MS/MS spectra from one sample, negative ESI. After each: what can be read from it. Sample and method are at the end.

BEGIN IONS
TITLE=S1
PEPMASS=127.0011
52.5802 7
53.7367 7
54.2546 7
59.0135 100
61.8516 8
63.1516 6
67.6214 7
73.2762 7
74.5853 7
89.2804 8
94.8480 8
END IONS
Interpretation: Best ion formula, uncertain: C3H4NaO4-. This ion alone may not settle the call. tR 8.2 min. Energy setting: 35.
Peaks:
  59.0135 C2H3O2- loss of CHNaO2

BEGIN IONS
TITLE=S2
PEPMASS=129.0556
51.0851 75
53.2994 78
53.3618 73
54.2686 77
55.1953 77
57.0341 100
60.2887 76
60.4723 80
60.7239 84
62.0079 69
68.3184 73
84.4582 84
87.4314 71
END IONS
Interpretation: Ion formula C6H9O3-; adduct and structure open. A better scan would help confirm this. Some main peaks are unassigned, so the spectrum may be mixed. tR 8.5 min. Energy setting: 35.

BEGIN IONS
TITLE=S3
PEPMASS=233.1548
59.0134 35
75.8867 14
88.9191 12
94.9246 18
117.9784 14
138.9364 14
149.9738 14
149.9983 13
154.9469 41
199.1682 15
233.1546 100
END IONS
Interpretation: Best ion formula, uncertain: C15H21O2-. A better scan would help confirm this. Some main peaks are unassigned, so the spectrum may be mixed. tR 8.2 min. Energy setting: 35.

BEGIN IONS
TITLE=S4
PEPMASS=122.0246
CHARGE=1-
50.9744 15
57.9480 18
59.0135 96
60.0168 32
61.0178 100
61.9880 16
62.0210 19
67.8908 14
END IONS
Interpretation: Ion formula C6H4NO2-; adduct and structure open. A better scan would help confirm this. tR 8.2 min. Energy setting: 35.

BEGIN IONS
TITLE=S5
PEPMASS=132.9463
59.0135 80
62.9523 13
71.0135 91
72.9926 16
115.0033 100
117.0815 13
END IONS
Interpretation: Best ion formula, uncertain: CH3Cl2O3-. This ion alone may not settle the call. Some main peaks are unassigned, so the spectrum may be mixed. The spectrum may be mixed. tR 8.3 min. Energy setting: 35.

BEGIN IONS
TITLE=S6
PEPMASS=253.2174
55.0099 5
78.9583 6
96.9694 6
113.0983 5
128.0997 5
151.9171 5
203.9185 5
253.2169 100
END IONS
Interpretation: Best ion formula, uncertain: C16H29O2-. tR 8.2 min. Energy setting: 35.

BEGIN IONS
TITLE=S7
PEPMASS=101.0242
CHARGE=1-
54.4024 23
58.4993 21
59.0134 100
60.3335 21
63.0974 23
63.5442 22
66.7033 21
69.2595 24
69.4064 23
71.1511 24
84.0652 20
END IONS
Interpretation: Best ion formula, uncertain: C4H5O3-. A better scan would help confirm this. Some main peaks are unassigned, so the spectrum may be mixed. tR 8.2 min. Energy setting: 35.

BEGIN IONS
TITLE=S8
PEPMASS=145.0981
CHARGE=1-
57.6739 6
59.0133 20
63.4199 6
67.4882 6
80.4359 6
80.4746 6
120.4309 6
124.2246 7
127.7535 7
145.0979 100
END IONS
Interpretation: Ion formula C6H13N2O2-; adduct and structure open. A better scan would help confirm this. tR 8.5 min. Energy setting: 35.

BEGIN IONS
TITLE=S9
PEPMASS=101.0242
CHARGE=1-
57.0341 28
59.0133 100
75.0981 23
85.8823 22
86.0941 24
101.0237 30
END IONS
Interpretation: C4H5O3-; most likely C4H6O3 as [M-H]-. No structure assigned. tR 8.3 min. Energy setting: 35.
Candidates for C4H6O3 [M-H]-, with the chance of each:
  3,3-dihydroxycyclobutan-1-one, O=C1CC(O)(O)C1: 0.05
  Acetic anhydride, CC(=O)OC(C)=O: 0.04
  1-hydroxyethenyl acetate, C=C(O)OC(C)=O: 0.03
  none of these: 0.88
Peaks:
  101.0237 precursor
  59.0133 C2H3O2- loss of C2H2O
  57.0341 C3H5O- loss of CO2

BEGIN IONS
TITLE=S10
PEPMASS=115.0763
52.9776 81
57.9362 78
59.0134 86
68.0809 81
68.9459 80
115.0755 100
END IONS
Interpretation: Best ion formula, uncertain: C6H11O2-. Some main peaks are unassigned, so the spectrum may be mixed. The spectrum may be mixed. tR 8.2 min. Energy setting: 35.

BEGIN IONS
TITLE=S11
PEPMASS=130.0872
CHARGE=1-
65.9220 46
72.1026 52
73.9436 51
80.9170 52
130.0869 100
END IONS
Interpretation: Best ion formula, uncertain: C6H12NO2-. A better scan would help confirm this. Some main peaks are unassigned, so the spectrum may be mixed. tR 8.2 min. Energy setting: 35.

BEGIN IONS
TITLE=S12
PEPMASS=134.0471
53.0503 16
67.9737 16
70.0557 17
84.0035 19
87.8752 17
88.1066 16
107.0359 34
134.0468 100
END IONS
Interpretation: Ion formula C5H4N5-; adduct and structure open. tR 8.4 min. Energy setting: 35.

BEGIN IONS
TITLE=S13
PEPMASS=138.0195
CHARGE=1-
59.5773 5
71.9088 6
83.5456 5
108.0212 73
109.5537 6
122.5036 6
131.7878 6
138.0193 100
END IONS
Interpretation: Ion formula C6H4NO3-; adduct and structure open. A better scan would help confirm this. tR 8.1 min. Energy setting: 35.

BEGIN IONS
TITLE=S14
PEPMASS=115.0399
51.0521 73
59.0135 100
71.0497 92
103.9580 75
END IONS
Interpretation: C5H7O3-; most likely C5H8O3 as [M-H]-. No structure assigned. The spectrum may be mixed. tR 8.5 min. Energy setting: 35.
Candidates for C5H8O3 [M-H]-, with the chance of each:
  5-oxopentanoate, O=CCCCC(=O)O: 0.25
  2-(1-hydroxycyclopropyl)acetic acid, O=C(O)CC1(O)CC1: 0.09
  3-Oxopentanoic acid, CCC(=O)CC(=O)O: 0.07
  alpha-Ketoisovaleric acid, CC(C)C(=O)C(=O)O: 0.03
  5-hydroxypent-4-enoic acid, O=C(O)CCC=CO (in silico): 0.03
  none of these: 0.53
Peaks:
  71.0497 C4H7O- loss of CO2
  59.0135 C2H3O2- loss of C3H4O

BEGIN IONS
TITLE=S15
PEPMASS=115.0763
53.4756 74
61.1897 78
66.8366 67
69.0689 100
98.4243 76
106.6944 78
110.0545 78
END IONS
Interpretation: Best ion formula, uncertain: C6H11O2-. A better scan would help confirm this. Some main peaks are unassigned, so the spectrum may be mixed. The spectrum may be mixed. tR 8.4 min. Energy setting: 35.

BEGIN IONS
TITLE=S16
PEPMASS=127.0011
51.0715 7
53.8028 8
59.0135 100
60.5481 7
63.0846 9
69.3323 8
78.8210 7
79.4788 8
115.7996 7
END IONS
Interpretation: Best ion formula, uncertain: C3H4NaO4-. This ion alone may not settle the call. tR 8.3 min. Energy setting: 35.
Peaks:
  59.0135 C2H3O2- loss of CHNaO2

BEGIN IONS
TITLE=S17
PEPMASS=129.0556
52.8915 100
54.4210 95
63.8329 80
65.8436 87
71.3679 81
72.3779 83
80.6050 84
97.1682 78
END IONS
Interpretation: Ion formula C6H9O3-; adduct and structure open. A better scan would help confirm this. Some main peaks are unassigned, so the spectrum may be mixed. tR 8.4 min. Energy setting: 35.

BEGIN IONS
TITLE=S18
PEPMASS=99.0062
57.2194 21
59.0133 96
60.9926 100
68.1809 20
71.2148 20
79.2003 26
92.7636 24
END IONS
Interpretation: Probably not a sample metabolite as such: salt cluster ion, C2H4O3Na-. A better scan would help confirm this. The spectrum may be mixed. tR 8.3 min. Energy setting: 35.

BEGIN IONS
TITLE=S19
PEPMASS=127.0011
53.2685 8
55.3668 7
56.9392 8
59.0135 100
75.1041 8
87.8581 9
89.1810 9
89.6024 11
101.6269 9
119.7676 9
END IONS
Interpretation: Best ion formula, uncertain: C3H4NaO4-. This ion alone may not settle the call. tR 8.4 min. Energy setting: 35.
Peaks:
  59.0135 C2H3O2- loss of CHNaO2

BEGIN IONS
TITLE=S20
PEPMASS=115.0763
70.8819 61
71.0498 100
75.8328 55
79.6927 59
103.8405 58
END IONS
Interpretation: Best ion formula, uncertain: C6H11O2-. Some main peaks are unassigned, so the spectrum may be mixed. The spectrum may be mixed. tR 8.3 min. Energy setting: 35.

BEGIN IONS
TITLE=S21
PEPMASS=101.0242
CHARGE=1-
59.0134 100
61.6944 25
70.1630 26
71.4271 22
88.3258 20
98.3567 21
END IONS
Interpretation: Ion formula C4H5O3-; adduct and structure open. A better scan would help confirm this. Some main peaks are unassigned, so the spectrum may be mixed. tR 8.4 min. Energy setting: 35.

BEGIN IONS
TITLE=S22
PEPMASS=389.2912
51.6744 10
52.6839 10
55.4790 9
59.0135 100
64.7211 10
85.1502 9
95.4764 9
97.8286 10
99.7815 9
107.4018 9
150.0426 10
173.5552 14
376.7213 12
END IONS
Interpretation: Ion formula C21H41O6-; adduct and structure open. tR 8.4 min. Energy setting: 35.
Peaks:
  59.0135 C2H3O2-

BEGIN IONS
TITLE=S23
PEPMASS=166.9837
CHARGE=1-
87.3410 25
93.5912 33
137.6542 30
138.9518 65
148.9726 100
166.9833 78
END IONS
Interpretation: Likely inorganic or metal-containing ion. A better scan would help confirm this. tR 8.4 min. Energy setting: 35.

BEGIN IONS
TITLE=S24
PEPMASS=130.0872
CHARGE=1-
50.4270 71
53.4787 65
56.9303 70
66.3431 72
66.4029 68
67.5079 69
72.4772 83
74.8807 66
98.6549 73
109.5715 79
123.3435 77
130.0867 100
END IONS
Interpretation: Best ion formula, uncertain: C6H12NO2-. A better scan would help confirm this. Some main peaks are unassigned, so the spectrum may be mixed. tR 8.3 min. Energy setting: 35.

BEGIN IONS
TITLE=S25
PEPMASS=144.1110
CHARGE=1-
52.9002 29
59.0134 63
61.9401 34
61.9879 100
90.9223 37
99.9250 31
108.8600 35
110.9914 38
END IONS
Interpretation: Ion formula C8H15O2-; adduct and structure open. What was isolated is the M+1 isotope of that ion. tR 8.5 min. Energy setting: 35.

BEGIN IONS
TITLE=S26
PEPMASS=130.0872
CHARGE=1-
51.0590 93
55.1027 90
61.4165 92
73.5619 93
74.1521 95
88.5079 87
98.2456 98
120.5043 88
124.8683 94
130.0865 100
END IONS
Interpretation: Best ion formula, uncertain: C6H12NO2-. A better scan would help confirm this. Some main peaks are unassigned, so the spectrum may be mixed. tR 8.4 min. Energy setting: 35.

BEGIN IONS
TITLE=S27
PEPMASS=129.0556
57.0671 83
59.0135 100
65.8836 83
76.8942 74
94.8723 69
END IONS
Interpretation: Ion formula C6H9O3-; adduct and structure open. Some main peaks are unassigned, so the spectrum may be mixed. tR 8.3 min. Energy setting: 35.

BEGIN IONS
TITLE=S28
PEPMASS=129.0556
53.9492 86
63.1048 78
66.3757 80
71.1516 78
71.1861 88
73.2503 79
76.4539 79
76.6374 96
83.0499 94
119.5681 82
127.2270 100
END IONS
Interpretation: Ion formula C6H9O3-; adduct and structure open. A better scan would help confirm this. Some main peaks are unassigned, so the spectrum may be mixed. tR 8.2 min. Energy setting: 35.

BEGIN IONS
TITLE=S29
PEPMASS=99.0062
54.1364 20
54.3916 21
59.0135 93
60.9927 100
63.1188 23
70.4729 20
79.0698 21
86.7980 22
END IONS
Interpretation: Probably not a sample metabolite as such: salt cluster ion, C2H4O3Na-. A better scan would help confirm this. The spectrum may be mixed. tR 8.2 min. Energy setting: 35.

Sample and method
Organism: Vibrio cholerae
Acquired on: Thermo Fusion Orbitrap
Run details: method: hilic neg; material: bacterial cells; strain: N16961 background
Title: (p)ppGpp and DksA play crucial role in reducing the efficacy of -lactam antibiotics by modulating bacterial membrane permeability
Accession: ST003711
